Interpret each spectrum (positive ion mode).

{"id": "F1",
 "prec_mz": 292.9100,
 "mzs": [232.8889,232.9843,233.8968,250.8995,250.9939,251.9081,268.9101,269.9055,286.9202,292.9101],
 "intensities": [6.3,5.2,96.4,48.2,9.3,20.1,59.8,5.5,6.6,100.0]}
Reads as inorganic or metal-containing ion. Confidence 0.80. Observed at 53 s.

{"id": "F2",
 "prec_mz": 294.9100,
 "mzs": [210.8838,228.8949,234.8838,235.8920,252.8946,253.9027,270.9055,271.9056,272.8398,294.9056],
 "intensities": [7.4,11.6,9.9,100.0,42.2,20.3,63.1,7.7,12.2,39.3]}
Reads as inorganic or metal-containing ion. Confidence 0.80. Observed at 61 s.

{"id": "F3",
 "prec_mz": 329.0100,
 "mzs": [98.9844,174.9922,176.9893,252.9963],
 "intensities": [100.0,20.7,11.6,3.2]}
Reads as inorganic or metal-containing ion. A better scan would help confirm this. Confidence 0.78. Observed at 62 s.

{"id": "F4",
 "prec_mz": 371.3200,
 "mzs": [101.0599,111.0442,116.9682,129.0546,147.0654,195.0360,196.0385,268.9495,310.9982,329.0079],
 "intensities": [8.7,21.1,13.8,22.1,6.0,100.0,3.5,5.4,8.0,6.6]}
Small ions: 111.0442 C6H7O2+, 101.0599 C5H9O2+. Observed at 77 s.

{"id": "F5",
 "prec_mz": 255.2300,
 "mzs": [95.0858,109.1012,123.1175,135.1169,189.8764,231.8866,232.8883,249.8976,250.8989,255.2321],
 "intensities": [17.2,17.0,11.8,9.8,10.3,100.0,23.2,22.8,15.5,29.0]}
Small ions: 109.1012 C8H13+. Observed at 79 s.

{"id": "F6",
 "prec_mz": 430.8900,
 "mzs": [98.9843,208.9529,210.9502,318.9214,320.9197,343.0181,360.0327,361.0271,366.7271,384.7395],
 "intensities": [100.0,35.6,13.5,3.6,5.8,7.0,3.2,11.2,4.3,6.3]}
Reads as inorganic or metal-containing ion. Confidence 0.80. Observed at 81 s.

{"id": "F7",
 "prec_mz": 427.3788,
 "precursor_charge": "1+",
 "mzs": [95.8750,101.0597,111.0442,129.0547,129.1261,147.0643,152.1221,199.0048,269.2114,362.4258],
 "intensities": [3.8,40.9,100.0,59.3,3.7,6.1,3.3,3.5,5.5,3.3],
 "ion": ["","C5H9O2+","C6H7O2+","C6H9O3+","","","","","C16H29O3+ (loss of C10H22O)",""]}
Ion C26H51O4+, likely [M+H]+ of C26H50O4; structure open. Likely class: Fatty Acyls. Confidence 0.99. Observed at 105 s.
Possible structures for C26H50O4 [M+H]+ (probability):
21% bis(8-methylnonyl) hexanedioate, CC(C)CCCCCCCOC(=O)CCCCC(=O)OCCCCCCCC(C)C
8% didecyl hexanedioate, CCCCCCCCCCOC(=O)CCCCC(=O)OCCCCCCCCCC
3% bis(5-methyl-2-propan-2-ylhexyl) hexanedioate, CC(C)CCC(COC(=O)CCCCC(=O)OCC(CCC(C)C)C(C)C)C(C)C
68% other

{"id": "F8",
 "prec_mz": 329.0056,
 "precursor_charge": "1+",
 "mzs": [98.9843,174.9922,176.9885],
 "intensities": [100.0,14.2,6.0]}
Best ion formula, uncertain: C9H19Cl3O4P+. What was isolated is the M+2 isotope of that ion. Confidence 0.65. Observed at 125 s.

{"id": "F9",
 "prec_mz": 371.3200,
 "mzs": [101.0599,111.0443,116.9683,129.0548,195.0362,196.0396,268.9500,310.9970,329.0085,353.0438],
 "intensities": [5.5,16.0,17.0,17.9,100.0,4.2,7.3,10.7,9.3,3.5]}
Small ions: 129.0548 C6H9O3+, 111.0443 C6H7O2+, 101.0599 C5H9O2+. Observed at 142 s.

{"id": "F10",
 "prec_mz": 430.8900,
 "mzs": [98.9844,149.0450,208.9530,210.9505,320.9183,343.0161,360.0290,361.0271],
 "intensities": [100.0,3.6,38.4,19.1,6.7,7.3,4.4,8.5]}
Reads as inorganic or metal-containing ion. Confidence 0.80. Observed at 143 s.

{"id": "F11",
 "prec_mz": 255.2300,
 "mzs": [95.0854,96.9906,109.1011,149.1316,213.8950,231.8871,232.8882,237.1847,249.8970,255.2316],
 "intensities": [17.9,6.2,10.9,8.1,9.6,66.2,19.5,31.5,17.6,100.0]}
Small ions: 109.1011 C8H13+, 95.0854 C7H11+. Observed at 151 s.

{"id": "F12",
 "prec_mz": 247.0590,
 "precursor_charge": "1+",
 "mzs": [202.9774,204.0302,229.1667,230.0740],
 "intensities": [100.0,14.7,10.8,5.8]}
Best ion formula, uncertain: C6H16O8P+. A better scan would help confirm this. Some main peaks are unassigned, so the spectrum may be mixed. Observed at 163 s.

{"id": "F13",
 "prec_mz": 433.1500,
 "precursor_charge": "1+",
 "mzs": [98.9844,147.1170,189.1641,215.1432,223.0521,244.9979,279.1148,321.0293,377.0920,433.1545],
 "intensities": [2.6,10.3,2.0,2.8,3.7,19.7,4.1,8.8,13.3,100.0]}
Small ions: 147.1170 C11H15+. Observed at 176 s.

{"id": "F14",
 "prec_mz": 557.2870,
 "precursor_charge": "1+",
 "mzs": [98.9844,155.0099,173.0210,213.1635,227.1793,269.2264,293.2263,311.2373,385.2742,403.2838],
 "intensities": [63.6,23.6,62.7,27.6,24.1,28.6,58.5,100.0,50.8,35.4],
 "ion": ["H4O4P+","C3H8O5P+","C3H10O6P+","C16H21+","C17H23+","C20H29+","C22H29+","C22H31O+","C25H37O3+ (loss of C3H9O6P)","C25H39O4+ (loss of C3H7O5P)"]}
Probably LPG 22:6, C28H45O9P, as [M+H]+. Confidence 0.83. Observed at 180 s.

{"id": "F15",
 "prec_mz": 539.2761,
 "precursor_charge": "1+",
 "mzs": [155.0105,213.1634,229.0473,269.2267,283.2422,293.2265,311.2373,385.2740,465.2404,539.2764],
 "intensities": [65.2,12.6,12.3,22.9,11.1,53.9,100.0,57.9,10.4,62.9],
 "ion": ["C3H8O5P+","C16H21+","C6H14O7P+","C20H29+","C21H31+","C22H29+","C22H31O+","C25H37O3+ (loss of C3H7O5P)","C25H38O6P+ (loss of C3H6O2)","precursor"]}
Best ion formula, uncertain: C28H44O8P+. Another ion of the same compound would help confirm this. Confidence 0.83. Observed at 183 s.

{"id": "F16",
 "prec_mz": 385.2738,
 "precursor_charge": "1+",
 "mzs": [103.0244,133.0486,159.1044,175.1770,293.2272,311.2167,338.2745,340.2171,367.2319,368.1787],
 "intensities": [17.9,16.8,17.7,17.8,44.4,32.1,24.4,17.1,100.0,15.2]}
Best ion formula, uncertain: C25H37O3+. Some main peaks are unassigned, so the spectrum may be mixed. Observed at 190 s.

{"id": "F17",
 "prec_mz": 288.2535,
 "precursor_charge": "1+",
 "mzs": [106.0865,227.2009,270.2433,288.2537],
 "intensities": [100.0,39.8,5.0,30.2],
 "ion": ["C4H12NO2+ (loss of C12H22O)","C14H27O2+ (loss of C2H7NO)","C16H32NO2+ (loss of H2O)","precursor"]}
[M+H]+ of C16H33NO3; probably Lauryl diethanolamide, CCCCCCCCCCCC(=O)N(CCO)CCO or a near isomer. Confidence 0.83. Observed at 192 s.
Possible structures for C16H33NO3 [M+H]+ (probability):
43% Lauryl diethanolamide, CCCCCCCCCCCC(=O)N(CCO)CCO
57% other

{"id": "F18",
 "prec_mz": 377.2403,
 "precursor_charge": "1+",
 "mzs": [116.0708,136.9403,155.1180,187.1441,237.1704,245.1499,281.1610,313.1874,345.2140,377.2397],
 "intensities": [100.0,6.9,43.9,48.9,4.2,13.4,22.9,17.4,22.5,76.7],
 "ion": ["C5H10NO2+","","C8H15N2O+","C9H19N2O2+ (loss of C7H14N2O4)","C11H25O5+ (loss of C5H8N4O)","C11H21N2O4+ (loss of C5H12N2O2)","C13H21N4O3+ (loss of C3H12O3)","C14H25N4O4+ (loss of C2H8O2)","C15H29N4O5+ (loss of CH4O)","precursor"]}
[M+H]+ of C16H32N4O6; best candidate, uncertain: COC(=O)NCCCNCCCCN(CCCNC(=O)OC)C(=O)OC. Confidence 0.69. Observed at 204 s.
Possible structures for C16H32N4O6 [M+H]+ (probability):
69% COC(=O)NCCCNCCCCN(CCCNC(=O)OC)C(=O)OC
31% other

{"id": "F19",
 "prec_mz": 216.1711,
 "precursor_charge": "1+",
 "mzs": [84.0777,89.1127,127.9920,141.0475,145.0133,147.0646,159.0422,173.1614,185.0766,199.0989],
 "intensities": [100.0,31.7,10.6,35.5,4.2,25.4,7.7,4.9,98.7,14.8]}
The ion is C10H22N3O2+. A better scan would help confirm this. Some main peaks are unassigned, so the spectrum may be mixed. Observed at 220 s.

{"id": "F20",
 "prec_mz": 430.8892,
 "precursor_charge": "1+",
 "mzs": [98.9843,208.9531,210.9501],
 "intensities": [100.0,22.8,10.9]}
Reads as inorganic or metal-containing ion. Confidence 0.80. Observed at 220 s.

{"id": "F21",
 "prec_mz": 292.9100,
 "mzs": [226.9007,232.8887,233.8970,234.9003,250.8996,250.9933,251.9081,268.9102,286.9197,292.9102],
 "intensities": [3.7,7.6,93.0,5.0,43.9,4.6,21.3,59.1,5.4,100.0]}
Reads as inorganic or metal-containing ion. Confidence 0.80. Observed at 221 s.

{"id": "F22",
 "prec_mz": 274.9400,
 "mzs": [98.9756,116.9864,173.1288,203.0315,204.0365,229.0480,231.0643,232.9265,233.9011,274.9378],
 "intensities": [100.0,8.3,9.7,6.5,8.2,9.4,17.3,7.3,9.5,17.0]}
Reads as inorganic or metal-containing ion. Confidence 0.80. Observed at 223 s.

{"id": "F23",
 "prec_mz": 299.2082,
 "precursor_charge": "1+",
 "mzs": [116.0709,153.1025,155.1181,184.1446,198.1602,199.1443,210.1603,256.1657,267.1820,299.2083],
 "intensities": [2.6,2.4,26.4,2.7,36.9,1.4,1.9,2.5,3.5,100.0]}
Formula candidates: C14H27N4O3+ (100% of fragment height). The first would be C14H26N4O3 as [M+H]+. Under C14H27N4O3+: peaks explained: 267.1820 C13H23N4O2+, 256.1657 C12H22N3O3+, 210.1603 C11H20N3O+, 198.1602 C10H20N3O+, 184.1446 C9H18N3O+, 155.1181 C8H15N2O+, 153.1025 C8H13N2O+, 116.0709 C5H10NO2+. Observed at 226 s.

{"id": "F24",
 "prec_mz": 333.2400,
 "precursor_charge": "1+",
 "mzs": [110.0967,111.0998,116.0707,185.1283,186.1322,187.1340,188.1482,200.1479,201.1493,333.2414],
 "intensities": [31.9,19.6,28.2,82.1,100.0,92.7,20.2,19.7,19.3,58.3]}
Small ions: 116.0707 C5H10NO2+, 110.0967 C7H12N+. Observed at 227 s.

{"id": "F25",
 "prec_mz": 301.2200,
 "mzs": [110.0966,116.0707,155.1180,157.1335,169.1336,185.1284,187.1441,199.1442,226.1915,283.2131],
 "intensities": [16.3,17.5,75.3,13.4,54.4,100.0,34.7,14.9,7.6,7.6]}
Unassigned. Observed at 231 s.

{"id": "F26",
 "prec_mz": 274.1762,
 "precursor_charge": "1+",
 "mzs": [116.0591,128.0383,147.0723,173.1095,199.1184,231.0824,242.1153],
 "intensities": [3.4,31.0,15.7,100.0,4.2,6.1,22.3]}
Best ion formula, uncertain: C12H24N3O4+. A better scan would help confirm this. Some main peaks are unassigned, so the spectrum may be mixed. Observed at 236 s.

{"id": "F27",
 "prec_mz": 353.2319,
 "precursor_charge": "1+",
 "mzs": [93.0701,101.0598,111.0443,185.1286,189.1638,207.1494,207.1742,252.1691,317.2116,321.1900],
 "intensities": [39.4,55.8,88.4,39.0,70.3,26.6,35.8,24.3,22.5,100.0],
 "ion": ["C7H9+","C5H9O2+","C6H7O2+","","C14H21+ (loss of C6H12O5)","","C14H23O+ (loss of C6H10O4)","","C20H29O3+ (loss of 2 H2O)",""]}
The ion is C20H33O5+. Confidence 0.93. Observed at 237 s.

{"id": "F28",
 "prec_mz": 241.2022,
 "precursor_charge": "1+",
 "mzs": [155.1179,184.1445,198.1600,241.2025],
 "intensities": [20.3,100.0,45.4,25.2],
 "ion": ["C8H15N2O+ (loss of C4H10N2)","C9H18N3O+ (loss of C3H7N)","C10H20N3O+ (loss of C2H5N)","precursor"]}
Best ion formula, uncertain: C12H25N4O+. Confidence 0.58. Observed at 239 s.

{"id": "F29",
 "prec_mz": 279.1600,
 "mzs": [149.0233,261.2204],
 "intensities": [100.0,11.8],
 "ion": ["C8H5O3+ (loss of C8H18O)",""]}
Ion C16H23O4+, likely [M+H]+ of C16H22O4; structure open. A better scan would help confirm this. Confidence 0.86. Observed at 246 s.
Possible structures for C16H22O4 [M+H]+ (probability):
16% Dibutyl phthalate, CCCCOC(=O)c1ccccc1C(=O)OCCCC
84% other

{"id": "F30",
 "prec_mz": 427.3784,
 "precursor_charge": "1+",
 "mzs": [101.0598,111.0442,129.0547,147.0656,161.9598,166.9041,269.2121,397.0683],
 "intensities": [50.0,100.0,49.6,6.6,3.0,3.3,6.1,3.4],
 "ion": ["C5H9O2+","C6H7O2+","C6H9O3+","C6H11O4+","","","C16H29O3+ (loss of C10H22O)",""]}
Ion C26H51O4+, likely [M+H]+ of C26H50O4; structure open. Likely class: Fatty Acyls. Confidence 0.99. Observed at 256 s.
Possible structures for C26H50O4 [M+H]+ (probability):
21% bis(8-methylnonyl) hexanedioate, CC(C)CCCCCCCOC(=O)CCCCC(=O)OCCCCCCCC(C)C
8% didecyl hexanedioate, CCCCCCCCCCOC(=O)CCCCC(=O)OCCCCCCCCCC
3% bis(5-methyl-2-propan-2-ylhexyl) hexanedioate, CC(C)CCC(COC(=O)CCCCC(=O)OCC(CCC(C)C)C(C)C)C(C)C
68% other

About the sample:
Sample origin: Mus musculus
Acquired on: LTQ Orbitrap Velos
Sample metadata: time: 7 days; method: lipidomics LC-MS/MS positive mode, LTQ Orbitrap Velos; material: lung
Data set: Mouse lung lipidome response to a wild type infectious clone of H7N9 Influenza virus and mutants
